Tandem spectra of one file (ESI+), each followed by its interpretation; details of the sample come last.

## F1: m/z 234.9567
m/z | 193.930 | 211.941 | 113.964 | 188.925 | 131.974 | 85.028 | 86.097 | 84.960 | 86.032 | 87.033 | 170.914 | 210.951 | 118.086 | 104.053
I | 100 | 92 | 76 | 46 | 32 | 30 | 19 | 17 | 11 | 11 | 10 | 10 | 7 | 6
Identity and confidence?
Likely inorganic or metal-containing ion. Eluted at 0.8 min.

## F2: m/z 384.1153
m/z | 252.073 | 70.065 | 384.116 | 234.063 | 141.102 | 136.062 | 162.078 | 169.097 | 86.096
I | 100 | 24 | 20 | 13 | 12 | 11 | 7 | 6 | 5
ann | C9H10N5O4+ (*n1cnc2c(NC(CC(=O)O)C(=O)O)ncnc21) | C4H8N+ | C14H18N5O8+ (precursor) | C9H8N5O3+ (C5H10O5 lost) | C7H13N2O+ | C5H6N5+ protonated adenine | C7H8N5+ | C8H13N2O2+ | C5H12N+
What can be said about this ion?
Likely S-N6-succinyladenosine, O=C(O)CC(Nc1ncnc2c1ncn2C1OC(CO)C(O)C1O)C(=O)O (C14H17N5O8, [M+H]+). Eluted at 1.0 min.
Ranked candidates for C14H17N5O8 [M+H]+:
- 0.90 S-N6-succinyladenosine, O=C(O)CC(Nc1ncnc2c1ncn2C1OC(CO)C(O)C1O)C(=O)O
- 0.10 other

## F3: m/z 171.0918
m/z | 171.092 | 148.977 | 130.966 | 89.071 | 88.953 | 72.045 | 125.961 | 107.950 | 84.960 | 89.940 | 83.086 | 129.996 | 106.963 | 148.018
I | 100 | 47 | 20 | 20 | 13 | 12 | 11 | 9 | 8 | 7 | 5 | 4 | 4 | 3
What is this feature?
By mass alone: 83.086 C6H11+. Formula: undetermined. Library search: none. Eluted at 1.4 min.

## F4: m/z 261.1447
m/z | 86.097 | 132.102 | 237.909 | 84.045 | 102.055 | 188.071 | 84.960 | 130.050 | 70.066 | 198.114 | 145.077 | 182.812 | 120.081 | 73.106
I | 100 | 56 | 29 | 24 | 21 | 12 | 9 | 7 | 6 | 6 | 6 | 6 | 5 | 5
ann | C5H12N+ (C6H9NO5 lost) | C6H14NO2+ (C5H7NO3 lost) | - | C4H6NO+ (C7H15NO4 lost) | C4H8NO2+ (C7H13NO3 lost) | - | - | C5H8NO3+ (C6H13NO2 lost) | C4H8N+ (C7H13NO5 lost) | - | C9H9N2+ (C2H12O5 lost) | - | C8H10N+ (C3H11NO5 lost) | -
Annotation?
[M+H]+ of C11H20N2O5; a weak lead is gamma-Glutamylleucine, CC(C)CC(NC(=O)CCC(N)C(=O)O)C(=O)O or something close to it. Class: Carboxylic acids and derivatives. Eluted at 1.4 min.
Ranked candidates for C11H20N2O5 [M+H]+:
- 0.55 gamma-Glutamylleucine, CC(C)CC(NC(=O)CCC(N)C(=O)O)C(=O)O
- 0.15 gamma-Glu-Ile, CCC(C)C(NC(=O)CCC(N)C(=O)O)C(=O)O
- 0.08 2-[[(4S)-4-amino-4-carboxybutanoyl]amino]hexanoic acid, CCCCC(NC(=O)CCC(N)C(=O)O)C(=O)O
- 0.22 other

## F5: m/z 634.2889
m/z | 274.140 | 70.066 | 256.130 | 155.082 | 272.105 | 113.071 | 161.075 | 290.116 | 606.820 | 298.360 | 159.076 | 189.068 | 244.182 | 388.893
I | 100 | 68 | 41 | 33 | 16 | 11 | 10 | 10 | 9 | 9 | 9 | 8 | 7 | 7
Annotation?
By mass alone: 159.076 C6H11N2O3+, 155.082 C7H11N2O2+, 113.071 C5H9N2O+, 70.066 C4H8N+. Often a marker: 70.066 (proline immonium); isomers are possible. Formula: undetermined. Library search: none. Eluted at 1.7 min.

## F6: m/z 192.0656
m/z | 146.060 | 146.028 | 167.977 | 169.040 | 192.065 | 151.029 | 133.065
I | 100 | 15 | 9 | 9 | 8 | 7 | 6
ann | C9H8NO+ (CH2O2 lost) | - | - | - | C10H10NO3+ (precursor) | - | C9H9O+ (CHNO2 lost)
What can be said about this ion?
Ion formula probably C10H10NO3+. This ion alone may not settle the call. Eluted at 1.8 min.

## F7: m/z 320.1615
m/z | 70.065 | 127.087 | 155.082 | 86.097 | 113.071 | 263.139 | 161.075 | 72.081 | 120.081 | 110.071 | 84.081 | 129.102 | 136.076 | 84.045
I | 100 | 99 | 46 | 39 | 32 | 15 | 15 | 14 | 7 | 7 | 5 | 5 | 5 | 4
ann | C4H8N+ | C6H11N2O+ (C10H11NO3 lost) | C7H11N2O2+ (C9H11NO2 lost) | C5H12N+ | C5H9N2O+ | C14H19N2O3+ (C2H3NO lost) | - | C4H10N+ | C8H10N+ | C5H8N3+ | C5H10N+ | C6H13N2O+ (C10H9NO3 lost) | C8H10NO+ (C8H12N2O3 lost) | C4H6NO+
What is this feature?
[M+H]+ of C16H21N3O4; a weak lead is Gly-Phe-Pro, NCC(=O)NC(Cc1ccccc1)C(=O)N1CCCC1C(=O)O or something close to it. Eluted at 2.2 min.
Ranked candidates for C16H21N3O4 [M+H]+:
- 0.34 Gly-Phe-Pro, NCC(=O)NC(Cc1ccccc1)C(=O)N1CCCC1C(=O)O
- 0.15 Gly-Pro-Phe, NCC(=O)N1CCCC1C(=O)NC(Cc1ccccc1)C(=O)O
- 0.51 other

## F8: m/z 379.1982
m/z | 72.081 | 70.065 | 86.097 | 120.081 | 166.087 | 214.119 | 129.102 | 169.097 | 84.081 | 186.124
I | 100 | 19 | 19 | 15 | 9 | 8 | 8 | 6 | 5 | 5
ann | C4H10N+ | C4H8N+ | C5H12N+ | C8H10N+ | C9H12NO2+ | C9H16N3O3+ (C9H11NO2 lost) | C6H13N2O+ | C8H13N2O2+ | C5H10N+ | C8H16N3O2+ (C10H11NO3 lost)
Which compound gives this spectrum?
[M+H]+ of C18H26N4O5; a weak lead is Val-Asn-Phe, CC(C)C(N)C(=O)NC(CC(N)=O)C(=O)NC(Cc1ccccc1)C(=O)O or something close to it. Eluted at 2.5 min.
Ranked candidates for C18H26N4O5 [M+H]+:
- 0.62 Val-Asn-Phe, CC(C)C(N)C(=O)NC(CC(N)=O)C(=O)NC(Cc1ccccc1)C(=O)O
- 0.38 other

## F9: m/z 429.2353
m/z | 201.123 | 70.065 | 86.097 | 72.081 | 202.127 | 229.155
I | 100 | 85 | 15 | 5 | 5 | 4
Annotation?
By mass alone: 86.097 C5H12N+, 72.081 C4H10N+, 70.065 C4H8N+. Often a marker: 86.097 (leucine or isoleucine immonium), 70.065 (proline immonium); isomers are possible. Ranked ion formulas (unconfirmed): C19H33N4O7+ (91% of fragment height). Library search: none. Eluted at 2.6 min.

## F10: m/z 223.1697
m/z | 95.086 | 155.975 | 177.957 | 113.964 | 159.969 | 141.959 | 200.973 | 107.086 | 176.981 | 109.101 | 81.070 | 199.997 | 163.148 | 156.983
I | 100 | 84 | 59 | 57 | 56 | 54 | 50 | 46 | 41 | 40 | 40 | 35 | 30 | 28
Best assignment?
Ion formula probably C14H23O2+. Much of the strong signal is not assigned to this ion. Eluted at 2.6 min.

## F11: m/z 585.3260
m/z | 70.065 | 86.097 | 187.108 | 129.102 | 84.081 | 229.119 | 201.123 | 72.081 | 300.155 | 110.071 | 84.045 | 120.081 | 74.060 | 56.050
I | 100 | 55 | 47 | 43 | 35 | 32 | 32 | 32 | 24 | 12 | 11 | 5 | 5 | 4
ann | C4H8N+ | C5H12N+ | C8H15N2O3+ | C6H13N2O+ | C5H10N+ | C10H17N2O4+ | C9H17N2O3+ | C4H10N+ | C13H22N3O5+ | C5H8N3+ | C4H6NO+ | C8H10N+ | C3H8NO+ | C3H6N+
What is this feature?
Ion formula probably C26H45N6O9+. Class: Polypeptides. Eluted at 2.7 min.
Ranked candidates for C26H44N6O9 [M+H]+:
- 0.11 CCC(C)C(NC(=O)C(N)CC(=O)O)C(=O)NC(C)C(=O)NC(C(=O)N1CCCC1C(=O)NC(C)C(=O)O)C(C)C (in silico)
- 0.89 other

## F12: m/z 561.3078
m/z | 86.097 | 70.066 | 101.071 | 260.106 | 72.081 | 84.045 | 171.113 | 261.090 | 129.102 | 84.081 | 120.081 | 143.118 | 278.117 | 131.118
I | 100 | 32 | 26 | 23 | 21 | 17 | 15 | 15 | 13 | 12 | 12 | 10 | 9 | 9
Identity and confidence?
By mass alone: 171.113 C8H15N2O2+, 131.118 C6H15N2O+, 129.102 C6H13N2O+, 120.081 C8H10N+, 101.071 C4H9N2O+, 86.097 C5H12N+, 84.081 C5H10N+, 84.045 C4H6NO+, 72.081 C4H10N+, 70.066 C4H8N+. Often a marker: 86.097 (leucine or isoleucine immonium), 84.045 (glutamate or glutamine fragment), 70.066 (proline immonium); isomers are possible. Ranked ion formulas (unconfirmed): C32H41N4O5+ (97% of fragment height). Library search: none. Eluted at 3.1 min.

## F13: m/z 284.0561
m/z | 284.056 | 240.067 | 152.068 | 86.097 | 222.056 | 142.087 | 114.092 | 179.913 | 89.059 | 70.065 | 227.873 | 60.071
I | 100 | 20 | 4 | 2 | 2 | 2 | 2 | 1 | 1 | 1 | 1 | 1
ann | C10H15NNaO5S+ (precursor) | C9H15NNaO3S+ (CO2 lost) | C6H11NNaO2+ (C4H4O3S lost) | C5H12N+ (C5H3NaO5S lost) | C9H13NNaO2S+ (CH2O3 lost) | C7H12NO2+ (C3H3NaO3S lost) | C6H12NO+ (C4H3NaO4S lost) | - | C4H9O2+ (C6H6NNaO3S lost) | C4H8N+ | - | -
What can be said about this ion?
Likely formula C10H15NO5S ([M+Na]+, ion C10H15NNaO5S+). Eluted at 3.1 min.

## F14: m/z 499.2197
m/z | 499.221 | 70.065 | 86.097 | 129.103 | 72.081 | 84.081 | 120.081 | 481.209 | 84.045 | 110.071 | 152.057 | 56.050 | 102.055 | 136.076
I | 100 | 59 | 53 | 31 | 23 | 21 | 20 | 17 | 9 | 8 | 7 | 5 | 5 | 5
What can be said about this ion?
Neutral losses: H2O to 481.209. By mass alone: 136.076 C8H10NO+, 129.103 C6H13N2O+, 120.081 C8H10N+, 110.071 C5H8N3+, 102.055 C4H8NO2+, 86.097 C5H12N+, 84.081 C5H10N+, 84.045 C4H6NO+, 72.081 C4H10N+, 70.065 C4H8N+, 56.050 C3H6N+. Often a marker: 120.081 (phenylalanine immonium), 86.097 (leucine or isoleucine immonium), 84.081 (lysine or pipecolate immonium); isomers are possible. Ranked ion formulas (unconfirmed): C25H31N4O7+ (87% of fragment height). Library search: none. Eluted at 3.1 min.

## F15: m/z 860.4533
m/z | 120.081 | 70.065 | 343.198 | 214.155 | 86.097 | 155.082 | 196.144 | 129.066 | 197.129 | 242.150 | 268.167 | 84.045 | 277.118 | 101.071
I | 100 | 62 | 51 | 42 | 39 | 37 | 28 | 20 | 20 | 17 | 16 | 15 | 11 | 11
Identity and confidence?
By mass alone: 155.082 C7H11N2O2+, 129.066 C5H9N2O2+, 120.081 C8H10N+, 101.071 C4H9N2O+, 86.097 C5H12N+, 84.045 C4H6NO+, 70.065 C4H8N+. Often a marker: 120.081 (phenylalanine immonium), 86.097 (leucine or isoleucine immonium), 84.045 (glutamate or glutamine fragment); isomers are possible. Formula: undetermined. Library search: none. Eluted at 3.2 min.

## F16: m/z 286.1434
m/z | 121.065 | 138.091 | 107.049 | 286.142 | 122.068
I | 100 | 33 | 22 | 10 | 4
ann | C8H9O+ (*CCc1ccc(O)cc1) | C8H12NO+ (*NCCc1ccc(O)cc1) | C7H7O+ hydroxybenzyl | C17H20NO3+ (precursor) | -
Identity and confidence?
Likely 3-(4-hydroxyphenyl)-N-[2-(4-hydroxyphenyl)ethyl]propanamide, O=C(CCc1ccc(O)cc1)NCCc1ccc(O)cc1 (C17H19NO3, [M+H]+). Class: Phenols. Eluted at 3.2 min.
Ranked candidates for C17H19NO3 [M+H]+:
- 0.72 3-(4-hydroxyphenyl)-N-[2-(4-hydroxyphenyl)ethyl]propanamide, O=C(CCc1ccc(O)cc1)NCCc1ccc(O)cc1
- 0.28 other

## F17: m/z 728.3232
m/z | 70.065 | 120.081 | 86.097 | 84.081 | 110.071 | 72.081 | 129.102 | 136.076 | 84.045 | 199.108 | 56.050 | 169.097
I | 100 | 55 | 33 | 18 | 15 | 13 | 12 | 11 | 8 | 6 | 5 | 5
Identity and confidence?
By mass alone: 136.076 C8H10NO+, 129.102 C6H13N2O+, 120.081 C8H10N+, 110.071 C5H8N3+, 86.097 C5H12N+, 84.081 C5H10N+, 84.045 C4H6NO+, 72.081 C4H10N+, 70.065 C4H8N+, 56.050 C3H6N+. Often a marker: 120.081 (phenylalanine immonium), 86.097 (leucine or isoleucine immonium), 84.081 (lysine or pipecolate immonium); isomers are possible. Formula: undetermined. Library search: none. Eluted at 3.3 min.

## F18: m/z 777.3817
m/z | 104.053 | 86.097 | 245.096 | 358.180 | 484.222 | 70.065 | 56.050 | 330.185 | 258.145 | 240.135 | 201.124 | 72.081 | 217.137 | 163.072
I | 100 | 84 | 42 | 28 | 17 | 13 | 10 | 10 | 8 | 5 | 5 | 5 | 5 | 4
ann | C4H10NS+ | C5H12N+ | - | - | - | C4H8N+ | C3H6N+ | - | C11H20N3O4+ | C11H18N3O3+ | C9H17N2O3+ | C4H10N+ | C10H21N2OS+ | C5H11N2O4+
Identity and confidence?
Likely formula C32H56N8O12S ([M+H]+, ion C32H57N8O12S+). Eluted at 3.4 min.

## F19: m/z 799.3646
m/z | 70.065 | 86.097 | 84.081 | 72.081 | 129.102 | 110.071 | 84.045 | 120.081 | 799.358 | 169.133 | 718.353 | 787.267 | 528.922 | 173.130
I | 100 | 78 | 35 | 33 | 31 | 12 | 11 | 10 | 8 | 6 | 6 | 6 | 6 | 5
ann | C4H8N+ | C5H12N+ | C5H10N+ | C4H10N+ | C6H13N2O+ | C5H8N3+ | C4H6NO+ | C8H10N+ | C32H56N8NaO12S+ (precursor) | - | - | - | - | -
What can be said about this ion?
Likely formula C32H56N8O12S ([M+Na]+, ion C32H56N8NaO12S+). This ion alone may not settle the call. Eluted at 3.4 min.

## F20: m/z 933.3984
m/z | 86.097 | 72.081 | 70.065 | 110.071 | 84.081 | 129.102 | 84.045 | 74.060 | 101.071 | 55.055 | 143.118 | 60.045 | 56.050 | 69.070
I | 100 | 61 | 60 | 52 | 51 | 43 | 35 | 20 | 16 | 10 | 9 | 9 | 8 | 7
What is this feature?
By mass alone: 143.118 C7H15N2O+, 129.102 C6H13N2O+, 110.071 C5H8N3+, 101.071 C4H9N2O+, 86.097 C5H12N+, 84.081 C5H10N+, 84.045 C4H6NO+, 74.060 C3H8NO+, 72.081 C4H10N+, 70.065 C4H8N+, 69.070 C5H9+, 60.045 C2H6NO+, 56.050 C3H6N+, 55.055 C4H7+. Often a marker: 110.071 (histidine immonium), 86.097 (leucine or isoleucine immonium), 84.081 (lysine or pipecolate immonium); isomers are possible. Formula: undetermined. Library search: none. Eluted at 3.4 min.

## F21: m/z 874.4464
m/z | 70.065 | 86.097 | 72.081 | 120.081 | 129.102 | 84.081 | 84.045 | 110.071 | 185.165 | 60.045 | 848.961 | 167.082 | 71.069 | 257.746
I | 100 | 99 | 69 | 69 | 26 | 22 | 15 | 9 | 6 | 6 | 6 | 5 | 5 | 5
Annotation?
By mass alone: 167.082 C8H11N2O2+, 129.102 C6H13N2O+, 120.081 C8H10N+, 110.071 C5H8N3+, 86.097 C5H12N+, 84.081 C5H10N+, 84.045 C4H6NO+, 72.081 C4H10N+, 70.065 C4H8N+, 60.045 C2H6NO+. Often a marker: 120.081 (phenylalanine immonium), 86.097 (leucine or isoleucine immonium), 84.081 (lysine or pipecolate immonium); isomers are possible. Formula: undetermined. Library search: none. Eluted at 3.6 min.

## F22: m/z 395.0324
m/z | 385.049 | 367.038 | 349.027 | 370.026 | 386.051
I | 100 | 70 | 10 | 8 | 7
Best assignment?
Neutral losses: CO to 367.038, CH2O2 to 349.027. Formula: undetermined. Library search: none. Eluted at 3.6 min.

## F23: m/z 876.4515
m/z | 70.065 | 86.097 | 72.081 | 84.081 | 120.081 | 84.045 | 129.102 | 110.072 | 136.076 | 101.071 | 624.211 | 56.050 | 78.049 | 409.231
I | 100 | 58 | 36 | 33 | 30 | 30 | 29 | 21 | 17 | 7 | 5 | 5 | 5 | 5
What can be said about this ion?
By mass alone: 136.076 C8H10NO+, 129.102 C6H13N2O+, 120.081 C8H10N+, 110.072 C5H8N3+, 101.071 C4H9N2O+, 86.097 C5H12N+, 84.081 C5H10N+, 84.045 C4H6NO+, 72.081 C4H10N+, 70.065 C4H8N+. Often a marker: 136.076 (tyrosine immonium), 120.081 (phenylalanine immonium), 110.072 (histidine immonium); isomers are possible. Formula: undetermined. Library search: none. Eluted at 4.0 min.

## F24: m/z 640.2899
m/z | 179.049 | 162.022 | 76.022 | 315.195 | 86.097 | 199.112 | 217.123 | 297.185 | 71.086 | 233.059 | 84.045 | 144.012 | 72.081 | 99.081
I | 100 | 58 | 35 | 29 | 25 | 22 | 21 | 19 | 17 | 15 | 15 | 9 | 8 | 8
ann | - | C5H8NO3S+ | C2H6NS+ | C20H27O3+ | C5H12N+ | C14H15O+ | C14H17O2+ | - | C5H11+ | - | C4H6NO+ | C5H6NO2S+ | C4H10N+ | C6H11O+
What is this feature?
Ion formula probably C30H46N3O10S+. Class: Carboxylic acids and derivatives. Eluted at 4.0 min.

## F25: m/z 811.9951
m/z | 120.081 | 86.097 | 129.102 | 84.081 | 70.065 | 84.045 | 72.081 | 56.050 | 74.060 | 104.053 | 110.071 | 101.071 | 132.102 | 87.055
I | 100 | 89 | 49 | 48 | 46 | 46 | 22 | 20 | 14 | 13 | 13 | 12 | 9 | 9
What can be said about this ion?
By mass alone: 132.102 C6H14NO2+, 129.102 C6H13N2O+, 120.081 C8H10N+, 110.071 C5H8N3+, 101.071 C4H9N2O+, 87.055 C3H7N2O+, 86.097 C5H12N+, 84.081 C5H10N+, 84.045 C4H6NO+, 74.060 C3H8NO+, 72.081 C4H10N+, 70.065 C4H8N+, 56.050 C3H6N+. Often a marker: 120.081 (phenylalanine immonium), 86.097 (leucine or isoleucine immonium), 84.081 (lysine or pipecolate immonium); isomers are possible. Formula: undetermined. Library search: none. Eluted at 4.0 min.

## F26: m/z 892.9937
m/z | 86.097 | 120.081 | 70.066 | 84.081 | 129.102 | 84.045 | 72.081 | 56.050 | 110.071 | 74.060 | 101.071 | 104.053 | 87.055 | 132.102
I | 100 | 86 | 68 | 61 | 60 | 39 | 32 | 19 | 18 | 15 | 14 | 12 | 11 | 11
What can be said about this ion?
By mass alone: 132.102 C6H14NO2+, 129.102 C6H13N2O+, 120.081 C8H10N+, 110.071 C5H8N3+, 101.071 C4H9N2O+, 87.055 C3H7N2O+, 86.097 C5H12N+, 84.081 C5H10N+, 84.045 C4H6NO+, 74.060 C3H8NO+, 72.081 C4H10N+, 70.066 C4H8N+, 56.050 C3H6N+. Often a marker: 120.081 (phenylalanine immonium), 110.071 (histidine immonium), 86.097 (leucine or isoleucine immonium); isomers are possible. Formula: undetermined. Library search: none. Eluted at 4.1 min.

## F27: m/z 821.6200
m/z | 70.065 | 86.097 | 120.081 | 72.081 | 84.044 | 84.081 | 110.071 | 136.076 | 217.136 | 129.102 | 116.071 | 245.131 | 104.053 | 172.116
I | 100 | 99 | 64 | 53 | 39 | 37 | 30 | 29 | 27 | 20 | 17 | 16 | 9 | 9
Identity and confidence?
By mass alone: 136.076 C8H10NO+, 129.102 C6H13N2O+, 120.081 C8H10N+, 116.071 C5H10NO2+, 110.071 C5H8N3+, 86.097 C5H12N+, 84.081 C5H10N+, 84.044 C4H6NO+, 72.081 C4H10N+, 70.065 C4H8N+. Often a marker: 136.076 (tyrosine immonium), 120.081 (phenylalanine immonium), 110.071 (histidine immonium); isomers are possible. Formula: undetermined. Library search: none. Eluted at 4.3 min.

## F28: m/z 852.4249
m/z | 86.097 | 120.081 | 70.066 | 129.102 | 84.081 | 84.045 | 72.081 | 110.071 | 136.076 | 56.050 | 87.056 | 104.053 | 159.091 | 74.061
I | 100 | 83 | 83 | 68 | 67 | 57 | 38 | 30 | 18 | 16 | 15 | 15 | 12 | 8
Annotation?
By mass alone: 159.091 C10H11N2+, 136.076 C8H10NO+, 129.102 C6H13N2O+, 120.081 C8H10N+, 110.071 C5H8N3+, 87.056 C3H7N2O+, 86.097 C5H12N+, 84.081 C5H10N+, 84.045 C4H6NO+, 74.061 C3H8NO+, 72.081 C4H10N+, 70.066 C4H8N+, 56.050 C3H6N+. Often a marker: 136.076 (tyrosine immonium), 120.081 (phenylalanine immonium), 110.071 (histidine immonium); isomers are possible. Formula: undetermined. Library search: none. Eluted at 4.3 min.

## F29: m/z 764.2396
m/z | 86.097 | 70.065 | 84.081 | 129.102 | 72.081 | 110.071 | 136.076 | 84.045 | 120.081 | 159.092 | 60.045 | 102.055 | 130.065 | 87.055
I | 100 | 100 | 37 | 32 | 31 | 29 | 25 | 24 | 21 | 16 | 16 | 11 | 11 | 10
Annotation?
By mass alone: 159.092 C10H11N2+, 136.076 C8H10NO+, 130.065 C9H8N+, 129.102 C6H13N2O+, 120.081 C8H10N+, 110.071 C5H8N3+, 102.055 C4H8NO2+, 87.055 C3H7N2O+, 86.097 C5H12N+, 84.081 C5H10N+, 84.045 C4H6NO+, 72.081 C4H10N+, 70.065 C4H8N+, 60.045 C2H6NO+. Often a marker: 159.092 (tryptophan immonium), 136.076 (tyrosine immonium), 120.081 (phenylalanine immonium); isomers are possible. Formula: undetermined. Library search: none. Eluted at 4.4 min.
